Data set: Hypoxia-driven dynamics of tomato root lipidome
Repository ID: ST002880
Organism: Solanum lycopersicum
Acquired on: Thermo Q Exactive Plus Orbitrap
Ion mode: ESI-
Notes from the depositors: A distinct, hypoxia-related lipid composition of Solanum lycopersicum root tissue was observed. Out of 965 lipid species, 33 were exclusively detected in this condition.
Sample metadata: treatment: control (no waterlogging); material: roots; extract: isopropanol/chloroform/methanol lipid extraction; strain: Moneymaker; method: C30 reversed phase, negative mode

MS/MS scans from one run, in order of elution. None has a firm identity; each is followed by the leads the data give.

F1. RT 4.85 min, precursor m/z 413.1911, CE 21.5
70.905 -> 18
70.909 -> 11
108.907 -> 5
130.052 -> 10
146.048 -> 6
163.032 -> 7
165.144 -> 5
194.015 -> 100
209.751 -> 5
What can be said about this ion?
Best ion formula, uncertain: C23H29N2O3S-. A better scan would help confirm this.
Ranked candidates for C23H30N2O3S [M-H]-: Cc1ccc2nc(S(=O)(=O)Cc3cc(C(C)(C)C)c(O)c(C(C)(C)C)c3)[nH]c2c1 (in silico) (10%); something else (90%)
Peak formulas, by exact mass: 194.015 = C8H6N2O2S-•

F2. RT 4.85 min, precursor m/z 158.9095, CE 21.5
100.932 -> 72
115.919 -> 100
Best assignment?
Reads as inorganic or metal-containing ion. The spectrum may be mixed.

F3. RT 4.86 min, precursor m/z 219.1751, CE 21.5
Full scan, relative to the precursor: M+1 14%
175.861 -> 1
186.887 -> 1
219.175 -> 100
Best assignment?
Best ion formula, uncertain: C15H23O-. A better scan would help confirm this.
